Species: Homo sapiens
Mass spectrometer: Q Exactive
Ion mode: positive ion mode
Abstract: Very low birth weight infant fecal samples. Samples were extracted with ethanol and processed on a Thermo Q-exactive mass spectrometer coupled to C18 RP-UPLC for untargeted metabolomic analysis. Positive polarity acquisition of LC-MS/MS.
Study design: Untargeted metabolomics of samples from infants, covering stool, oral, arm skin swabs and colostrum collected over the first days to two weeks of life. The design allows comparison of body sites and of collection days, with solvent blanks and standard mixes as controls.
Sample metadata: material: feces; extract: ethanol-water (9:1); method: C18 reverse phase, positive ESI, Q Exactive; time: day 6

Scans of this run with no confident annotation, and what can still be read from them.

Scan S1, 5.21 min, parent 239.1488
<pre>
[59.050,5] = C3H7O+
[73.029,14] = C3H5O2+
[89.060,100] = C4H9O2+ (piece *CCOCCO)
[90.063,5]
[105.034,11] = C7H5O+
[133.086,43]
[163.076,10]
[177.112,5] = C8H17O4+ (piece *CCOCCOCCOCCO)
[195.123,14] = C8H19O5+ (C2H4O lost)
[239.148,7] = precursor
</pre>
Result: [M+H]+ of C10H22O6, probably pentaethylene glycol, OCCOCCOCCOCCOCCO. (p = 0.86).
Chance of each structure for C10H22O6 [M+H]+: pentaethylene glycol, OCCOCCOCCOCCOCCO, p=0.86; none of these, p=0.14

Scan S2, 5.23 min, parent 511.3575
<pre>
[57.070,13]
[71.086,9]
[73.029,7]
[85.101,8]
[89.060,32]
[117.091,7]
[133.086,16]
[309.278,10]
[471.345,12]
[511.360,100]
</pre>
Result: By mass alone: 89.060 C4H9O2+, 85.101 C6H13+, 73.029 C3H5O2+, 71.086 C5H11+, 57.070 C4H9+. Commonly read as 89.060 (polyethylene glycol unit), though other structures fit.

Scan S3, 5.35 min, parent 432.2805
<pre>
[87.044,6] = C4H7O2+
[89.060,100] = C4H9O2+ (piece *CCOCCO)
[90.063,4]
[119.086,5] = C9H11+
[133.086,61]
[177.112,15] = C8H17O4+ (piece *CCOCCOCCOCCO)
[309.278,23]
[310.281,5]
[415.254,13] = C18H39O10+ (NH3 lost)
</pre>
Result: [M+NH4]+ of C18H38O10, probably Nonaethylene glycol, OCCOCCOCCOCCOCCOCCOCCOCCOCCO. Class: Organooxygen compounds. (p = 0.85).
Chance of each structure for C18H38O10 [M+NH4]+: Nonaethylene glycol, OCCOCCOCCOCCOCCOCCOCCOCCOCCO, p=0.85; none of these, p=0.15

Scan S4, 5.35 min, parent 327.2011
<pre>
[73.029,8] = C3H5O2+
[89.060,100] = C4H9O2+
[90.063,4]
[90.977,4]
[133.086,54]
[177.112,11] = C8H17O4+
[283.175,8] = C12H27O7+ (C2H4O lost)
[285.298,5]
[327.202,5] = precursor
</pre>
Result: Tentatively heptaethylene glycol, OCCOCCOCCOCCOCCOCCOCCO (C14H30O8, [M+H]+). (p = 0.58).
Chance of each structure for C14H30O8 [M+H]+: heptaethylene glycol, OCCOCCOCCOCCOCCOCCOCCO, p=0.58; none of these, p=0.42

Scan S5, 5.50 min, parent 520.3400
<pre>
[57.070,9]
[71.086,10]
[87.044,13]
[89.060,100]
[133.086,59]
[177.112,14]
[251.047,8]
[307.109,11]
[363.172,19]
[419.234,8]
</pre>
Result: By mass alone: 89.060 C4H9O2+, 87.044 C4H7O2+, 71.086 C5H11+, 57.070 C4H9+. Commonly read as 89.060 (polyethylene glycol unit), though other structures fit.

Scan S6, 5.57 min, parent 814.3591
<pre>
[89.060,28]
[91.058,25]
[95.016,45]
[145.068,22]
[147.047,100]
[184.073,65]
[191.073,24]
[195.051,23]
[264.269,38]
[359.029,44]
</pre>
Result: By mass alone: 89.060 C4H9O2+. Commonly read as 89.060 (polyethylene glycol unit), though other structures fit.

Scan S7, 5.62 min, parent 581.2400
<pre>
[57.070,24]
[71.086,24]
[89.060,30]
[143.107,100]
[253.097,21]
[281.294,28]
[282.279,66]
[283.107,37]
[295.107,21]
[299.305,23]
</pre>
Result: By mass alone: 89.060 C4H9O2+, 71.086 C5H11+, 57.070 C4H9+. Commonly read as 89.060 (polyethylene glycol unit), though other structures fit.

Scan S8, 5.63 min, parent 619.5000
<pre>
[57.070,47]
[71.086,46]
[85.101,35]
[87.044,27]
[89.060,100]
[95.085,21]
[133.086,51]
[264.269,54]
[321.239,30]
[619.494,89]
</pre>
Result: By mass alone: 95.085 C7H11+, 89.060 C4H9O2+, 87.044 C4H7O2+, 85.101 C6H13+, 71.086 C5H11+, 57.070 C4H9+. Commonly read as 89.060 (polyethylene glycol unit), though other structures fit.

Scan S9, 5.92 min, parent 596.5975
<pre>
[60.045,48] = C2H6NO+
[81.070,72] = C6H9+
[95.086,63] = C7H11+
[109.101,44] = C8H13+
[137.096,68] = C9H13O+
[266.284,56] = C18H36N+
[284.294,85] = C18H38NO+
[312.325,64] = C20H42NO+
[578.586,100] = C38H76NO2+ (H2O lost)
[579.586,51]
</pre>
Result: A weak lead: Cer 38:0;O2, C38H77NO3, [M+H]+. (p = 0.52)

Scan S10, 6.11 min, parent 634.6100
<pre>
[57.071,8] = C4H9+
[59.050,25] = C3H7O+
[71.086,7] = C5H11+
[87.044,15] = C4H7O2+
[89.060,11]
[250.253,12] = C17H32N+
[262.253,100] = C18H32N+
[263.257,13]
[264.268,26] = C18H34N+
[280.263,13] = C18H34NO+
</pre>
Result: A weak lead: Cer 41:2;O2, C41H79NO3, [M+H]+. (p = 0.63)

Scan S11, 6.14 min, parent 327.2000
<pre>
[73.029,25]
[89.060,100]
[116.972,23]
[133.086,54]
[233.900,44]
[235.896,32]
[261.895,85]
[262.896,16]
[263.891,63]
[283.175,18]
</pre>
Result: [M+H]+ of C14H30O8, probably heptaethylene glycol, OCCOCCOCCOCCOCCOCCOCCO. Much of the strong signal is not assigned to this ion.

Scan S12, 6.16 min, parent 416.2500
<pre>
[73.029,76] = C3H5O2+
[89.060,100] = C4H9O2+
[119.086,95] = C9H11+
[120.089,15]
[133.086,72]
[135.081,9] = C9H11O+
[177.113,15] = C8H17O4+
[205.107,9] = C9H17O5+
[371.227,15] = C16H35O9+ (CH3NO lost)
</pre>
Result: Likely formula C17H34O10 ([M+NH4]+, ion C17H38NO10+). (p = 0.87).
Chance of each structure for C17H34O10 [M+NH4]+: O=COCCOCCOCCOCCOCCOCCOCCOCCO (in silico), p=0.22; none of these, p=0.78

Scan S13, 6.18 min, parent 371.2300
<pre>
[73.029,38] = C3H5O2+
[89.060,100] = C4H9O2+
[133.086,60]
[177.112,19] = C8H17O4+
[327.201,27] = C14H31O8+ (C2H4O lost)
</pre>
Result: Tentatively Octaethylene glycol, OCCOCCOCCOCCOCCOCCOCCOCCO (C16H34O9, [M+H]+). (p = 0.66).
Chance of each structure for C16H34O9 [M+H]+: Octaethylene glycol, OCCOCCOCCOCCOCCOCCOCCOCCO, p=0.66; none of these, p=0.34

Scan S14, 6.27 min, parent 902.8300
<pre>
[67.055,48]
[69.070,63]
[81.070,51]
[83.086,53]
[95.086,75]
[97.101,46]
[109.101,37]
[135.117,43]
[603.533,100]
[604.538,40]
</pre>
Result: By mass alone: 135.117 C10H15+, 109.101 C8H13+, 97.101 C7H13+, 95.086 C7H11+, 83.086 C6H11+, 81.070 C6H9+, 69.070 C5H9+, 67.055 C5H7+.

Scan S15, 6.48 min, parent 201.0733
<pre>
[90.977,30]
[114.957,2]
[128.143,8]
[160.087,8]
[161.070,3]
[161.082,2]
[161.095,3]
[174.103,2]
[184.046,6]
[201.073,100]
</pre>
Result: No annotation.

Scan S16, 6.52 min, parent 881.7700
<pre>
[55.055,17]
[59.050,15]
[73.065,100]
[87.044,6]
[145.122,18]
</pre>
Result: By mass alone: 87.044 C4H7O2+, 59.050 C3H7O+, 55.055 C4H7+.

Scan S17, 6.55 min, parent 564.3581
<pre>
[89.060,100] = C4H9O2+
[90.977,14]
[133.086,59]
[177.112,8] = C8H17O4+
[223.131,16]
[281.295,21]
[282.279,76] = C18H36NO+
[299.304,15]
[309.326,18]
[310.310,73] = C20H40NO+
</pre>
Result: Best ion formula, uncertain: C24H54NO13+. (p = 0.72)

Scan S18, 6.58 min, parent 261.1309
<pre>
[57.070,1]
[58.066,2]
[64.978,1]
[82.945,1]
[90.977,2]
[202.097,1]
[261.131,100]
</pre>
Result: The ion is C10H22NaO6+. Another ion of the same compound would help confirm this.

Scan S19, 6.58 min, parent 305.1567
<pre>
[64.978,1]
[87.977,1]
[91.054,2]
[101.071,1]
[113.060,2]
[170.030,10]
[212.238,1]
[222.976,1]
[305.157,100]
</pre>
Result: The ion is C12H26NaO7+. Another ion of the same compound would help confirm this.

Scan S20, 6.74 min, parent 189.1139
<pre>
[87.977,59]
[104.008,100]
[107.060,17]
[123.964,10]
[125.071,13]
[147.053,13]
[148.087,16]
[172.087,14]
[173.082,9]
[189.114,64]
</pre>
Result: Best ion formula, uncertain: C10H13N4+. Much of the strong signal is not assigned to this ion.

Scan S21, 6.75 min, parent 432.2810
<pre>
[87.044,5] = C4H7O2+
[89.060,100] = C4H9O2+ (piece *CCOCCO)
[90.977,14]
[119.086,14] = C9H11+
[133.086,63]
[135.081,5] = C9H11O+
[158.964,7]
[177.112,17] = C8H17O4+ (piece *CCOCCOCCOCCO)
[226.951,8]
[415.254,12] = C18H39O10+ (NH3 lost)
</pre>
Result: [M+NH4]+ of C18H38O10, probably Nonaethylene glycol, OCCOCCOCCOCCOCCOCCOCCOCCOCCO. (p = 0.86).
Chance of each structure for C18H38O10 [M+NH4]+: Nonaethylene glycol, OCCOCCOCCOCCOCCOCCOCCOCCOCCO, p=0.86; none of these, p=0.14

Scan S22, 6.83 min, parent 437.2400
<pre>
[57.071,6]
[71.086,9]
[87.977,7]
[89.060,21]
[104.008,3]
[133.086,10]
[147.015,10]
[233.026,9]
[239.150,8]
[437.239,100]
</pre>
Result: By mass alone: 89.060 C4H9O2+, 71.086 C5H11+, 57.071 C4H9+. Commonly read as 89.060 (polyethylene glycol unit), though other structures fit.

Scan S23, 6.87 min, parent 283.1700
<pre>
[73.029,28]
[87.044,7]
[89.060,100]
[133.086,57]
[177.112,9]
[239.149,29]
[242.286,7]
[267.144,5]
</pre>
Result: By mass alone: 89.060 C4H9O2+, 87.044 C4H7O2+, 73.029 C3H5O2+. Commonly read as 89.060 (polyethylene glycol unit), though other structures fit.

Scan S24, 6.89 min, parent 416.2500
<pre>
[73.029,80] = C3H5O2+
[80.948,10]
[89.060,100] = C4H9O2+
[119.086,32] = C9H11+
[133.086,57]
[177.112,14] = C8H17O4+
[283.175,5] = C12H27O7+
[349.183,12]
[371.229,19] = C16H35O9+ (CH3NO lost)
</pre>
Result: Likely formula C17H34O10 ([M+NH4]+, ion C17H38NO10+). (p = 0.88).
Chance of each structure for C17H34O10 [M+NH4]+: O=COCCOCCOCCOCCOCCOCCOCCOCCO (in silico), p=0.21; none of these, p=0.79

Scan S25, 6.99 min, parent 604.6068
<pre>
[59.050,14] = C3H7O+
[82.065,5] = C5H8N+
[236.238,8] = C16H30N+
[252.269,10] = C17H34N+
[264.268,100] = C18H34N+
[265.272,17]
[282.278,12] = C18H36NO+
</pre>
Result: Probably Cer 40:1;O2, C40H79NO3, as [M+H-H2O]+. (p = 0.73)

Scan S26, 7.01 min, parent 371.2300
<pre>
[73.029,37] = C3H5O2+
[87.044,6] = C4H7O2+
[89.060,100] = C4H9O2+
[133.086,56]
[177.112,13] = C8H17O4+
[327.201,19] = C14H31O8+ (C2H4O lost)
</pre>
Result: Tentatively Octaethylene glycol, OCCOCCOCCOCCOCCOCCOCCOCCO (C16H34O9, [M+H]+). (p = 0.66).
Chance of each structure for C16H34O9 [M+H]+: Octaethylene glycol, OCCOCCOCCOCCOCCOCCOCCOCCO, p=0.66; none of these, p=0.34

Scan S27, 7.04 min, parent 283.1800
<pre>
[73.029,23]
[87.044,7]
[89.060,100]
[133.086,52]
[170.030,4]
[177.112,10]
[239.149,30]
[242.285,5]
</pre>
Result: By mass alone: 89.060 C4H9O2+, 73.029 C3H5O2+. Commonly read as 89.060 (polyethylene glycol unit), though other structures fit. Tentative formulas, best first: C10H27N4O3S+ (64% of fragment height).

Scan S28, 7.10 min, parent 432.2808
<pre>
[87.044,6] = C4H7O2+
[89.060,100] = C4H9O2+ (piece *CCOCCO)
[90.977,38]
[119.086,6] = C9H11+
[133.086,64]
[134.089,4]
[158.964,25]
[177.112,17] = C8H17O4+ (piece *CCOCCOCCOCCO)
[226.952,21]
[415.254,12] = C18H39O10+ (NH3 lost)
</pre>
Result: [M+NH4]+ of C18H38O10, probably Nonaethylene glycol, OCCOCCOCCOCCOCCOCCOCCOCCOCCO. Class: Organooxygen compounds. (p = 0.89).
Chance of each structure for C18H38O10 [M+NH4]+: Nonaethylene glycol, OCCOCCOCCOCCOCCOCCOCCOCCOCCO, p=0.89; none of these, p=0.11

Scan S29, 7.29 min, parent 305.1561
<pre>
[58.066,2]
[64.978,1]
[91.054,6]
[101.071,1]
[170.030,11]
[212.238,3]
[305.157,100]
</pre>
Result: The ion is C12H26NaO7+. Another ion of the same compound would help confirm this.

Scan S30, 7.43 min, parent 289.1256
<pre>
[59.061,2]
[64.978,2]
[124.087,8]
[125.071,1]
[162.998,5]
[166.098,13] = C10H14O2+•
[216.153,1]
[242.889,1]
[273.978,1]
[289.126,100] = precursor
</pre>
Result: Best ion formula, uncertain: C11H22NaO7+. Another ion of the same compound would help confirm this. (p = 0.73)
